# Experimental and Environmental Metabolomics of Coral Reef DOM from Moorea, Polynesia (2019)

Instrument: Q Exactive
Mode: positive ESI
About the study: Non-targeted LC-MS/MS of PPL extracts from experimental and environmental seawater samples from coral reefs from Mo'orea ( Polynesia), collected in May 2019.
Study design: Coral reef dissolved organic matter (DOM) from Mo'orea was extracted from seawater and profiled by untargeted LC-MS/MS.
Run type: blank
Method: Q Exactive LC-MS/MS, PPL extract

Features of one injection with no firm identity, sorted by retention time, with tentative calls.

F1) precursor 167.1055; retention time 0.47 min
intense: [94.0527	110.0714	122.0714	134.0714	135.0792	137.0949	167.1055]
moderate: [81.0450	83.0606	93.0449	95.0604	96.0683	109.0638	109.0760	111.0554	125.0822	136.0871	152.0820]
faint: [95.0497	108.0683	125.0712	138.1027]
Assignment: Precursor loses CH2O to 137.0949, CH4O to 135.0792. Low-mass fragments fit 122.0714 C6H8N3+, 95.0604 C5H7N2+, 93.0449 C5H5N2+. No formula scored well. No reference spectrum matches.

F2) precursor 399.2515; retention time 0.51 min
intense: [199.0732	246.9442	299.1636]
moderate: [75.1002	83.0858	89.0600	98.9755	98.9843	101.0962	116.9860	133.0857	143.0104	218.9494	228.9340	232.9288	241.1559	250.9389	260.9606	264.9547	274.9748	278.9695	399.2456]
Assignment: Tentatively Tri(butoxyethyl)phosphate, CCCCOCCOP(=O)(OCCOCCCC)OCCOCCCC (C18H39O7P, [M+H]+). Class: Organic phosphoric acids and derivatives. Estimated probability 0.58.
Structure candidates for C18H39O7P [M+H]+, most likely first: Tri(butoxyethyl)phosphate, CCCCOCCOP(=O)(OCCOCCCC)OCCOCCCC, p=58%; tris[1-(2-methylpropoxy)ethyl] phosphate, CC(C)COC(C)OP(=O)(OC(C)OCC(C)C)OC(C)OCC(C)C, p=4%; something else, p=38%

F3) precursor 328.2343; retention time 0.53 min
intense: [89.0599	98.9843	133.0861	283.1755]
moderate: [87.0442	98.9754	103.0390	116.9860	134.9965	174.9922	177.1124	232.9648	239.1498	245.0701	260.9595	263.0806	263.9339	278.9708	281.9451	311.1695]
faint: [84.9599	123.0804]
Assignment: Precursor loses C2H7N to 283.1755. Tentative composition C14H34NO7+. Estimated probability 0.67.
Structure candidates for C14H30O7 [M+NH4]+, most likely first: CCOCCOCCOCCOCCOCCOCCO, p=51%; something else, p=49%

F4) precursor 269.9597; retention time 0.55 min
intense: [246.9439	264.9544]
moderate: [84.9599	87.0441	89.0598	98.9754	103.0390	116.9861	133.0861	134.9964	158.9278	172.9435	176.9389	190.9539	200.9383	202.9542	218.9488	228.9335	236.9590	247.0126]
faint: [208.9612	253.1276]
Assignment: Likely inorganic or metal-containing ion. Estimated probability 0.80.

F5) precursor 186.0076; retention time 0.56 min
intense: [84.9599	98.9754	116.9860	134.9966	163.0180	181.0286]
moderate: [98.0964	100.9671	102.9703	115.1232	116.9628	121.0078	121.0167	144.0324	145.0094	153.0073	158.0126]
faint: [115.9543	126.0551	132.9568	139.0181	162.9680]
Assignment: Probably not a sample metabolite as such: calcium adduct ion, CaC6H7N2ONa+. Estimated probability 0.79.

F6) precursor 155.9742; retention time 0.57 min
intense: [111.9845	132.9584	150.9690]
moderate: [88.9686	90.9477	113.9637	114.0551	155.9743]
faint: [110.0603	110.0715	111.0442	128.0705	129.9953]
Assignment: Likely inorganic or metal-containing ion. Estimated probability 0.80.

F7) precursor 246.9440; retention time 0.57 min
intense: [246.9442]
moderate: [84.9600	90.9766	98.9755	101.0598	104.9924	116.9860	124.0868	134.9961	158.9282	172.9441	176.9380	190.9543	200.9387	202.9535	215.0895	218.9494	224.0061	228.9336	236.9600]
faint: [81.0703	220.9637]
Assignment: Likely inorganic or metal-containing ion. Estimated probability 0.80.

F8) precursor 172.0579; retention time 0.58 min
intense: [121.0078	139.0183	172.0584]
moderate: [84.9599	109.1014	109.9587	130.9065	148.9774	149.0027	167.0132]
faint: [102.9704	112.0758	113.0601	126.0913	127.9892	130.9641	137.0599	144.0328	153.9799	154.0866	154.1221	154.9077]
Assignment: No formula scored well. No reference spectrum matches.

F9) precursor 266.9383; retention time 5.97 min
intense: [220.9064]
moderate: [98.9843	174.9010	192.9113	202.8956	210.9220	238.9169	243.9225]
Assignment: Likely inorganic or metal-containing ion. Estimated probability 0.80.

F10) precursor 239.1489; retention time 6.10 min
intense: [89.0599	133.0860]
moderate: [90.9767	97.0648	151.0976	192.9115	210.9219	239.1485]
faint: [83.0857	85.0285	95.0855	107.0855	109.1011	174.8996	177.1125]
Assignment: Likely pentaethylene glycol, OCCOCCOCCOCCOCCO (C10H22O6, [M+H]+). Class: Organooxygen compounds. Estimated probability 0.87.
Structure candidates for C10H22O6 [M+H]+, most likely first: pentaethylene glycol, OCCOCCOCCOCCOCCO, p=87%; something else, p=13%

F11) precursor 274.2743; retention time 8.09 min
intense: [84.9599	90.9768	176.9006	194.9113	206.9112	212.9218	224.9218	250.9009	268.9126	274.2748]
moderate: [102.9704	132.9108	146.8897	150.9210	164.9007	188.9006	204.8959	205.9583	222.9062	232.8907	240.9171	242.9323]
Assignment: Likely inorganic or metal-containing ion. Estimated probability 0.80.
